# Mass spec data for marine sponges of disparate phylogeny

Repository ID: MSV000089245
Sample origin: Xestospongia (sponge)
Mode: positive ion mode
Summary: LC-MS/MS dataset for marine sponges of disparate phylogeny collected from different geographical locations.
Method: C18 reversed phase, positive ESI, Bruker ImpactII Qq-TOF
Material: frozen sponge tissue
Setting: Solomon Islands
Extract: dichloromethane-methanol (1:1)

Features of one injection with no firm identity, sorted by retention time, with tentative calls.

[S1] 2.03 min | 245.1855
#1 86.0964=100 [C5H12N+]
#2 87.0999=5
#3 96.0808=8 [C6H10N+]
#4 132.1019=11 [C6H14NO2+]
#5 146.1174=6 [C7H16NO2+ loss of C5H9NO]
#6 187.1444=3
#7 199.1800=5 [C11H23N2O+ loss of CH2O2]
#8 222.1851=6
#9 229.1921=4
#10 231.1902=3
#11 235.1927=14
#12 236.2007=53
#13 237.1920=8
#14 243.1908=6
#15 245.1865=41 [C12H25N2O3+ precursor]
Identity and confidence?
Likely formula C12H24N2O3 ([M+H]+, ion C12H25N2O3+). (p = 0.88).
Ranked candidates for C12H24N2O3 [M+H]+: H-Leu-Ile-OH, CCC(C)C(NC(=O)C(N)CC(C)C)C(=O)O: 0.07; H-Ile-Leu-OH, CCC(C)C(N)C(=O)NC(CC(C)C)C(=O)O: 0.05; Leucylleucine, CC(C)CC(N)C(=O)NC(CC(C)C)C(=O)O: 0.05; other: 0.83

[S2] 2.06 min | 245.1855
#1 84.0810=3
#2 86.0965=100 [C5H12N+]
#3 87.0995=3
#4 96.0813=10 [C6H10N+]
#5 120.0812=4
#6 132.1017=7 [C6H14NO2+]
#7 146.1179=5 [C7H16NO2+ loss of C5H9NO]
#8 199.1801=4 [C11H23N2O+ loss of CH2O2]
#9 222.1850=4
#10 229.1934=4
#11 235.1927=12
#12 236.2010=46
#13 237.1926=6
#14 238.1969=3
#15 243.1904=6
#16 245.1871=33 [C12H25N2O3+ precursor]
Best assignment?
Likely formula C12H24N2O3 ([M+H]+, ion C12H25N2O3+). (p = 0.90).
Ranked candidates for C12H24N2O3 [M+H]+: H-Leu-Ile-OH, CCC(C)C(NC(=O)C(N)CC(C)C)C(=O)O: 0.09; Leucylleucine, CC(C)CC(N)C(=O)NC(CC(C)C)C(=O)O: 0.09; H-Ile-Leu-OH, CCC(C)C(N)C(=O)NC(CC(C)C)C(=O)O: 0.07; other: 0.75

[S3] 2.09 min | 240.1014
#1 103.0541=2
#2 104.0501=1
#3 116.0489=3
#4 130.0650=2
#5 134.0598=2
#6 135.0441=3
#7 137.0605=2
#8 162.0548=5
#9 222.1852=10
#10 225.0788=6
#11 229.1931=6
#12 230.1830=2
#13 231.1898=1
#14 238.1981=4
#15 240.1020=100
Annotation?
Neutral losses: C6H6 to 162.0548. Low-mass fragments fit 130.0650 C9H8N+, 104.0501 C7H6N+, 103.0541 C8H7+. Possible markers: 130.0650 (indole methylene).

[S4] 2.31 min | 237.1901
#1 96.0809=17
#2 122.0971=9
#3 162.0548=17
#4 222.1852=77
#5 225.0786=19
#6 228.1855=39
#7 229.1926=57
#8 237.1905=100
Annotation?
Unassigned.

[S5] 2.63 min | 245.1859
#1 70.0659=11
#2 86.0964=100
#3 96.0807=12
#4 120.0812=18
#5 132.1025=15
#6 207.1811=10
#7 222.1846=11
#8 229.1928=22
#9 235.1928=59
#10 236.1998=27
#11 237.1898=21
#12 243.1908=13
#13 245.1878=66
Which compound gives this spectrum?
Likely formula C12H24N2O3 ([M+H]+, ion C12H25N2O3+).

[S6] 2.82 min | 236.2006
#1 81.0696=4 [C6H9+]
#2 96.0810=14 [C6H10N+]
#3 103.0539=5 [C8H7+]
#4 120.0807=93 [C8H10N+]
#5 121.0656=4 [C8H9O+]
#6 121.0841=9
#7 122.0959=5 [C8H12N+]
#8 177.1024=15
#9 180.1015=34
#10 201.1805=6
#11 208.1687=7 [C13H22NO+ loss of C2H4]
#12 222.1854=100 [C14H24NO+ loss of CH2]
#13 227.1964=5
#14 228.1854=25
#15 229.1928=41
#16 236.2009=95 [C15H26NO+ precursor]
Best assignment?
Ion formula probably C15H26NO+. The call may need more than this one scan. (p = 0.52)

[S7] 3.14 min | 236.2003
#1 96.0810=6 [C6H10N+]
#2 201.1796=3
#3 208.1697=2
#4 222.1853=100 [C14H24NO+ loss of CH2]
#5 223.1886=2
#6 227.1954=3
#7 228.1854=11
#8 229.1932=19
#9 236.2007=30 [C15H26NO+ precursor]
Identity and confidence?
Ion formula probably C15H26NO+. A better scan would help confirm this. (p = 0.86)

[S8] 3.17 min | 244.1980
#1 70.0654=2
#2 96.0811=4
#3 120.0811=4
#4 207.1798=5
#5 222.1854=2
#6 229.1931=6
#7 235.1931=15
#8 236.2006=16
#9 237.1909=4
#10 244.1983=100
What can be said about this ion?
No confident match or formula.
